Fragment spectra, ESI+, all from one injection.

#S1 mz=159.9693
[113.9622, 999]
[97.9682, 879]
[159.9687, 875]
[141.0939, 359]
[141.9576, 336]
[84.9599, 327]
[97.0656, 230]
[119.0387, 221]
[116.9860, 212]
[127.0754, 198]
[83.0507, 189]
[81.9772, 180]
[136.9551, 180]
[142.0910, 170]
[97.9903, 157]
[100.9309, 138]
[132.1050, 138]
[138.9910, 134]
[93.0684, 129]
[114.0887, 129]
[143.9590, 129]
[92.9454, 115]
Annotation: Neutral losses: H2O to 141.9576. Formula: undetermined. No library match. It comes off at 84 s.

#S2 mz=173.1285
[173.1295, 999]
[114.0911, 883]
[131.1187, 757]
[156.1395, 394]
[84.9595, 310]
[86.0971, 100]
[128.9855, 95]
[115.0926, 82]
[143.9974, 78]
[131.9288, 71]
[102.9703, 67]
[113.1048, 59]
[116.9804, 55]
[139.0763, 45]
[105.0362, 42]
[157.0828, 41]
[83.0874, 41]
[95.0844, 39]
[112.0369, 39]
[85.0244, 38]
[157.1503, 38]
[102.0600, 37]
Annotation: Likely formula C8H16N2O2 ([M+H]+, ion C8H17N2O2+). Confidence 0.86. It comes off at 81 s.
Annotated peaks: 173.1295 = precursor; 131.1187 = C6H15N2O+ loss of C2H2O; 114.0911 = C6H12NO+ loss of C2H5NO; 86.0971 = C5H12N+ loss of C3H5NO2
Structure candidates for C8H16N2O2 [M+H]+, most likely first: N-(4-acetamidobutyl)acetamide, CC(=O)NCCCCNC(C)=O, p=20%; none of these, p=80%

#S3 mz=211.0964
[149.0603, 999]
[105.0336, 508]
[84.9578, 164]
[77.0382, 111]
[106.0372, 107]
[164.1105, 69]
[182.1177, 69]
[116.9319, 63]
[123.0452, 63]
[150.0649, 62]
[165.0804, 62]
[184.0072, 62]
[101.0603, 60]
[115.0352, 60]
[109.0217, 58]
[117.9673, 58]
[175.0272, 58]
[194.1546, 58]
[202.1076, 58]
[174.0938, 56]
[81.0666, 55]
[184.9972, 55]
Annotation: Likely formula C11H14O4 ([M+H]+, ion C11H15O4+). Confidence 0.84. It comes off at 81 s.
Annotated peaks: 149.0603 = C9H9O2+ loss of C2H6O2; 105.0336 = C7H5O+; 101.0603 = C5H9O2+; 77.0382 = C6H5+
Structure candidates for C11H14O4 [M+H]+, most likely first: 2-(2-Hydroxyethoxy)ethyl benzoate, O=C(OCCOCCO)c1ccccc1, p=39%; 2-(methoxymethoxy)ethyl benzoate, COCOCCOC(=O)c1ccccc1, p=4%; none of these, p=57%

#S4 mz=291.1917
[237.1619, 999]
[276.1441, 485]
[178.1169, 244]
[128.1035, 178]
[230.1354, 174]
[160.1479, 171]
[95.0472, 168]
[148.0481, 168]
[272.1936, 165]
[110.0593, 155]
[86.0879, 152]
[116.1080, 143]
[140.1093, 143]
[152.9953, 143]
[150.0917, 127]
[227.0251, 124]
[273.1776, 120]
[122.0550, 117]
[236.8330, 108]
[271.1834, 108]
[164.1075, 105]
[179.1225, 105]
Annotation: Composition C13H27N2O5+; not identified further. A better scan would help confirm this. Some main peaks are unassigned, so the spectrum may be mixed. It comes off at 76 s.

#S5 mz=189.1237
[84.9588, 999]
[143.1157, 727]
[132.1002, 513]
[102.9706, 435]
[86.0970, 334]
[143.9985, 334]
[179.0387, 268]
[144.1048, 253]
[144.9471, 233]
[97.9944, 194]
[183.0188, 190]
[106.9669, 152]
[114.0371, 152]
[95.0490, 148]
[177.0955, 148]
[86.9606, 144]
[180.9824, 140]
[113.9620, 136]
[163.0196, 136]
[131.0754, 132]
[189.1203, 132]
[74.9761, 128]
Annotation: Likely formula C8H16N2O3 ([M+H]+, ion C8H17N2O3+). Some main peaks are unassigned, so the spectrum may be mixed. It comes off at 74 s.

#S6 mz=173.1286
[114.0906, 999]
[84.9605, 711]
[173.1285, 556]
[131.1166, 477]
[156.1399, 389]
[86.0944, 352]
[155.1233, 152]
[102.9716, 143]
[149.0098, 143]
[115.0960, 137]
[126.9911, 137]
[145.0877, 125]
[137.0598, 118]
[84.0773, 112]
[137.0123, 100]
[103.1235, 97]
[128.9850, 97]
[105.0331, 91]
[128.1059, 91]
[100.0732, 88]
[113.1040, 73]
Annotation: Likely formula C8H16N2O2 ([M+H]+, ion C8H17N2O2+). Some main peaks are unassigned, so the spectrum may be mixed. It comes off at 78 s.

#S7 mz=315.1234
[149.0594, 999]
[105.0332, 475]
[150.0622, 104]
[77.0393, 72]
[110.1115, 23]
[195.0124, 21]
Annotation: [M+H]+ of C18H18O5, probably Diethylene glycol dibenzoate, O=C(OCCOCCOC(=O)c1ccccc1)c1ccccc1. A better scan would help confirm this. Confidence 0.87. It comes off at 75 s.
Annotated peaks: 149.0594 = C9H9O2+; 105.0332 = C7H5O+ benzoyl; 77.0393 = C6H5+ phenyl
Structure candidates for C18H18O5 [M+H]+, most likely first: Diethylene glycol dibenzoate, O=C(OCCOCCOC(=O)c1ccccc1)c1ccccc1, p=87%; none of these, p=13%

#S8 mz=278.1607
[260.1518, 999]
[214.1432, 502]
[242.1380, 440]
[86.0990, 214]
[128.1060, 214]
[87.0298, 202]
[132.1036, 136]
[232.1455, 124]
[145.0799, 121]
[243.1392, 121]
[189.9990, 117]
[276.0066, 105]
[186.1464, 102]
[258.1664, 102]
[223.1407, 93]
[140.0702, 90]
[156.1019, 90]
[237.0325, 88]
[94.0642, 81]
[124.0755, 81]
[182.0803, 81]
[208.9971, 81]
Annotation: Composition C12H24NO6+; not identified further. A better scan would help confirm this. It comes off at 84 s.

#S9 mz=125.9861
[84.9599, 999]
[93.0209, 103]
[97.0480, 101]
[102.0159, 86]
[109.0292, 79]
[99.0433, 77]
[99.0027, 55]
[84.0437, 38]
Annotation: Reads as inorganic or metal-containing ion. Confidence 0.80. It comes off at 78 s.

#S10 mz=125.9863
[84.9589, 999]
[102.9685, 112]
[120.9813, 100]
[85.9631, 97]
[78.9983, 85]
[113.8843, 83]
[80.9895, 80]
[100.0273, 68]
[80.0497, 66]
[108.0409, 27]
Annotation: Reads as calcium adduct ion (CaC3H4NO2+). Confidence 0.65. It comes off at 80 s.

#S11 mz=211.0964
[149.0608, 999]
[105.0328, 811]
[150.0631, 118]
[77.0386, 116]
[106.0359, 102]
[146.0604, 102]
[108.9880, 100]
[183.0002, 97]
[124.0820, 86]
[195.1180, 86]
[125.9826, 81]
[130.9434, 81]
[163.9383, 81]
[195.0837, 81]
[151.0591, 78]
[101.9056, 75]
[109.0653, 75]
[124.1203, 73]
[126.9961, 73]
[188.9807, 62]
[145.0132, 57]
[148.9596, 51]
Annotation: Composition C11H15O4+; not identified further. A better scan would help confirm this. It comes off at 82 s.

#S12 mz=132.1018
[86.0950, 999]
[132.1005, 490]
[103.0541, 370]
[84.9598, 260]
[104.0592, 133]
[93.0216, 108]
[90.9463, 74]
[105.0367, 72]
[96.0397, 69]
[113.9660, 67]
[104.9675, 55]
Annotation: Composition C6H14NO2+; not identified further. A better scan would help confirm this. It comes off at 70 s.

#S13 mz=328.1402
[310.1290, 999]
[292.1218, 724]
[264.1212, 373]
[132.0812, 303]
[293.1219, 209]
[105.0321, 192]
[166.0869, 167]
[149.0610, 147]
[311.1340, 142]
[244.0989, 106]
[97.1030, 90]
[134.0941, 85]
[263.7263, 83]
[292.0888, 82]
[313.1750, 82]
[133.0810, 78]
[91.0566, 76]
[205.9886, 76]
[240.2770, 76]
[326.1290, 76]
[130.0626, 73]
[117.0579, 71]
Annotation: Tentative composition C15H22NO7+. Confidence 0.55. It comes off at 77 s.
Annotated peaks: 310.1290 = C15H20NO6+ loss of H2O; 166.0869 = C9H12NO2+; 132.0812 = C9H10N+

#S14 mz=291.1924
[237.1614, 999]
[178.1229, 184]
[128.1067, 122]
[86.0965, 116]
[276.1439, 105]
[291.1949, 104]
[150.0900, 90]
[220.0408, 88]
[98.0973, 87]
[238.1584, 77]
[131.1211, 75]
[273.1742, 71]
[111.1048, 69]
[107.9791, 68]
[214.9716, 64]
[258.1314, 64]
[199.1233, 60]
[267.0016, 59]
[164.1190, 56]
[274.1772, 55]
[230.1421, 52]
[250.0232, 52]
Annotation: Tentative composition C13H27N2O5+. A better scan would help confirm this. It comes off at 75 s.

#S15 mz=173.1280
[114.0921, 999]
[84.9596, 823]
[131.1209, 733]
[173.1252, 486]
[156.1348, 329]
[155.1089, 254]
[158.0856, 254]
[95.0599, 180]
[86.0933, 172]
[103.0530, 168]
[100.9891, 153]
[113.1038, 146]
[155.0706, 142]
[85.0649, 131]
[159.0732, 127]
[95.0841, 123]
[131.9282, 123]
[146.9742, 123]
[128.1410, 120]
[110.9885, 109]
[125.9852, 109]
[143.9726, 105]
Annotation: Composition C8H17N2O2+; not identified further. A better scan would help confirm this. Some main peaks are unassigned, so the spectrum may be mixed. It comes off at 77 s.

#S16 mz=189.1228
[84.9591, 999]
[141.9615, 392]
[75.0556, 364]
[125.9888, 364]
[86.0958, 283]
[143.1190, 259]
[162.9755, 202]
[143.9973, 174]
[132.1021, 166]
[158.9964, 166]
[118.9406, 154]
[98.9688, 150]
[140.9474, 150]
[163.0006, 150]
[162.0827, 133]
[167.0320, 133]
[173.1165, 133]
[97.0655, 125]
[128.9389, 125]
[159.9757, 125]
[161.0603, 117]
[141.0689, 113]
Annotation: Composition C8H17N2O3+; not identified further. A better scan would help confirm this. Some main peaks are unassigned, so the spectrum may be mixed. It comes off at 70 s.

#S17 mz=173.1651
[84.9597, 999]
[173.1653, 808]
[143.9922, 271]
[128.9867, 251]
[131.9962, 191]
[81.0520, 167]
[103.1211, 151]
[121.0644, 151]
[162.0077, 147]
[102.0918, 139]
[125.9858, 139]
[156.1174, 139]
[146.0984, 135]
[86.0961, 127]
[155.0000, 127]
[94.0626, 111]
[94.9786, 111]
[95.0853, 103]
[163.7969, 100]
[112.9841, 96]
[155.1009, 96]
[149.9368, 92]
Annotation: Composition C9H21N2O+; not identified further. A better scan would help confirm this. Some main peaks are unassigned, so the spectrum may be mixed. It comes off at 69 s.

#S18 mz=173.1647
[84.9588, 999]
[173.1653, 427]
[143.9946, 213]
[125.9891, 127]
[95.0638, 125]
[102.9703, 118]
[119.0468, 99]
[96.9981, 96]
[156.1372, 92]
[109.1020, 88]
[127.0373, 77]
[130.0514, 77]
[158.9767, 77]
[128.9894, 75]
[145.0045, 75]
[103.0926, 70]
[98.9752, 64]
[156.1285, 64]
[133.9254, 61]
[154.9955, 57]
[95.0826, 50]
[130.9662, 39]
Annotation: Tentative composition C9H21N2O+. A better scan would help confirm this. Some main peaks are unassigned, so the spectrum may be mixed. It comes off at 73 s.

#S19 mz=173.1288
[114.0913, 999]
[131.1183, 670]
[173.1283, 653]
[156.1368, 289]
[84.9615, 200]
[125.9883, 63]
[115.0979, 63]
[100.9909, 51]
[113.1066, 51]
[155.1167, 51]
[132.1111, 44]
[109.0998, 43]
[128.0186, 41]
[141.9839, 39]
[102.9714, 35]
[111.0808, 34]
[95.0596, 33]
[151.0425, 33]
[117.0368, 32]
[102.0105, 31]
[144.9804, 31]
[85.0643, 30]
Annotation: Likely formula C8H16N2O2 ([M+H]+, ion C8H17N2O2+). A better scan would help confirm this. Confidence 0.88. It comes off at 82 s.
Annotated peaks: 173.1283 = precursor; 131.1183 = C6H15N2O+ loss of C2H2O; 114.0913 = C6H12NO+ loss of C2H5NO; 113.1066 = C6H13N2+ loss of C2H4O2
Structure candidates for C8H16N2O2 [M+H]+, most likely first: N-(4-acetamidobutyl)acetamide, CC(=O)NCCCCNC(C)=O, p=25%; none of these, p=75%

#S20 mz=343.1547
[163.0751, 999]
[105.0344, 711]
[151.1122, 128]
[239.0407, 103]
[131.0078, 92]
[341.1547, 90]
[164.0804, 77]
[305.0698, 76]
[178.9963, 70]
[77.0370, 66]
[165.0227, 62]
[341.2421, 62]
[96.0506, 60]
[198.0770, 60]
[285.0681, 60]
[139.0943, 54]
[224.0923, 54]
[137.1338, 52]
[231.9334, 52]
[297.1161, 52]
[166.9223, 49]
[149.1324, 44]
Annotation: Likely Di(propylene glycol) dibenzoate, CC(COCC(C)OC(=O)c1ccccc1)OC(=O)c1ccccc1 or a close isomer (C20H22O5, [M+H]+). Confidence 0.72. It comes off at 78 s.
Annotated peaks: 163.0751 = C10H11O2+; 151.1122 = C10H15O+; 149.1324 = C11H17+; 105.0344 = C7H5O+
Structure candidates for C20H22O5 [M+H]+, most likely first: Di(propylene glycol) dibenzoate, CC(COCC(C)OC(=O)c1ccccc1)OC(=O)c1ccccc1, p=45%; 2-(2-benzoyloxypropoxy)propyl benzoate, CC(COC(=O)c1ccccc1)OCC(C)OC(=O)c1ccccc1, p=23%; 3-(3-benzoyloxypropoxy)propyl benzoate, O=C(OCCCOCCCOC(=O)c1ccccc1)c1ccccc1, p=10%; none of these, p=22%

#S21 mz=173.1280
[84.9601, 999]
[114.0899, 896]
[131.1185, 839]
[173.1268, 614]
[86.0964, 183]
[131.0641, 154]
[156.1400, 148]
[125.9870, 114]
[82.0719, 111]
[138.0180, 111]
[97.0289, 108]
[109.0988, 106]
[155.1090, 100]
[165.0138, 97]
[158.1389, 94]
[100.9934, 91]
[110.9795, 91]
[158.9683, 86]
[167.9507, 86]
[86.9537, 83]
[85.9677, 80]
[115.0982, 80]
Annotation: Fragments with one fitting formula: 115.0982 C4H11N4+, 86.0964 C5H12N+. Formula: undetermined. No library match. It comes off at 78 s.

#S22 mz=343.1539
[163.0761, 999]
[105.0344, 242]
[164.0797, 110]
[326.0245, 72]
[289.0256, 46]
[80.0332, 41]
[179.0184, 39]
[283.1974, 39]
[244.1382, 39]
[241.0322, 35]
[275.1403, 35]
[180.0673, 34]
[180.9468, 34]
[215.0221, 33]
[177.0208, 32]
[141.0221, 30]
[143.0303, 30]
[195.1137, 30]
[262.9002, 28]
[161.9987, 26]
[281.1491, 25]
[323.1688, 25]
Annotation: Tentatively Di(propylene glycol) dibenzoate, CC(COCC(C)OC(=O)c1ccccc1)OC(=O)c1ccccc1 or a related isomer (C20H22O5, [M+H]+). A better scan would help confirm this. Confidence 0.67. It comes off at 77 s.
Annotated peaks: 163.0761 = C10H11O2+; 105.0344 = C7H5O+
Structure candidates for C20H22O5 [M+H]+, most likely first: Di(propylene glycol) dibenzoate, CC(COCC(C)OC(=O)c1ccccc1)OC(=O)c1ccccc1, p=40%; 2-(2-benzoyloxypropoxy)propyl benzoate, CC(COC(=O)c1ccccc1)OCC(C)OC(=O)c1ccccc1, p=20%; 3-(3-benzoyloxypropoxy)propyl benzoate, O=C(OCCCOCCCOC(=O)c1ccccc1)c1ccccc1, p=9%; none of these, p=31%

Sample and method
Source: Homo sapiens
Acquired on: maXis
Preparation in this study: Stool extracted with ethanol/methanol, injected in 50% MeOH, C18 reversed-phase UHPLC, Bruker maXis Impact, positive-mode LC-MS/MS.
Sample metadata: material: stool; recent antibiotic use: <6 months; extract: ethanol extraction
Project: CMI - UVA Fecal Metabolomics 10.11.2018
Keywords: CMI, GNPS, Fecal, Metabolomics
